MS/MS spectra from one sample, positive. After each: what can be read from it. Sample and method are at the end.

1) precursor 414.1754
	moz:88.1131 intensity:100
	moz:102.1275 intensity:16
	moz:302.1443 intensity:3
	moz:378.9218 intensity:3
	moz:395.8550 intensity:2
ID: Fragments with one fitting formula: 102.1275 C6H16N+, 88.1131 C5H14N+. Formula candidates: C19H28NO9+ (score 0.31, explains 62%). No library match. Elutes at 1073 s.

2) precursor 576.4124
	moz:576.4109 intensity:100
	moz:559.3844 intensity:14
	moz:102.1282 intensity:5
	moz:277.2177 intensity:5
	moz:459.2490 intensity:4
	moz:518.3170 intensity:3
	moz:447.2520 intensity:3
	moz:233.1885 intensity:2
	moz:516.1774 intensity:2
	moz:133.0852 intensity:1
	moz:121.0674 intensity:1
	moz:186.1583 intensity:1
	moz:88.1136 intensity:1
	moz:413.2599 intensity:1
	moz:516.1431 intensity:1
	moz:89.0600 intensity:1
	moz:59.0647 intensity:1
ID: Fragments with one fitting formula: 102.1282 C6H16N+. No confident formula. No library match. Elutes at 1031 s.

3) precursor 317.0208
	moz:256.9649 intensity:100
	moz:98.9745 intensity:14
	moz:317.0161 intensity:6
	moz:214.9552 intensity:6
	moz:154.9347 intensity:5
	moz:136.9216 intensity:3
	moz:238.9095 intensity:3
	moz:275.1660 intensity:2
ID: Reads as inorganic or metal-containing ion. Confidence 0.80. Elutes at 1083 s.

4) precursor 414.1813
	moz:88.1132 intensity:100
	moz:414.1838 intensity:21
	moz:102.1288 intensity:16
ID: Fragments with one fitting formula: 102.1288 C6H16N+, 88.1132 C5H14N+. Formula candidates: C25H24N3O3+ (score 0.12, explains 87%); C16H34NO7P2+ (score 0.08, explains 94%). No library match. Elutes at 1097 s.

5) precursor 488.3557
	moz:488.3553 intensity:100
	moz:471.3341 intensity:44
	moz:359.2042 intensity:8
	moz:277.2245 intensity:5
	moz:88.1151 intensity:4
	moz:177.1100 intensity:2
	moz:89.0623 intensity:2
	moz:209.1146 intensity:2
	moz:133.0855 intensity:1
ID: Formula candidates: C24H51NNaO7+ (score 0.10, explains 74%). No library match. Elutes at 1146 s.

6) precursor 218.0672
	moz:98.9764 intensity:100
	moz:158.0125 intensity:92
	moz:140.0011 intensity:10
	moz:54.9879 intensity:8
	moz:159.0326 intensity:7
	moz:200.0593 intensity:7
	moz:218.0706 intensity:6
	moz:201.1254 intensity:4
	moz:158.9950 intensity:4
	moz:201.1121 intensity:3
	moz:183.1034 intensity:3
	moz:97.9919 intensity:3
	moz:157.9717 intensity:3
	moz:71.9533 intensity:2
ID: Likely calcium adduct ion: CaC5H17NO4Na+. Confidence 0.55. Elutes at 993 s.

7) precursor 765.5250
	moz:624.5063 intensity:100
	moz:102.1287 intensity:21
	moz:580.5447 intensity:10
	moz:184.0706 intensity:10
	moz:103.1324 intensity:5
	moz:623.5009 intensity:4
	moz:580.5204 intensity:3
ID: Precursor loses C2H8NO4P to 624.5063. Fragments with one fitting formula: 102.1287 C6H16N+. No confident formula. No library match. Elutes at 1011 s.

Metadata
Organism or sample type: Mus musculus
Run details: health: control; material: kidney; genotype: db/m; enos background: +/+
Project: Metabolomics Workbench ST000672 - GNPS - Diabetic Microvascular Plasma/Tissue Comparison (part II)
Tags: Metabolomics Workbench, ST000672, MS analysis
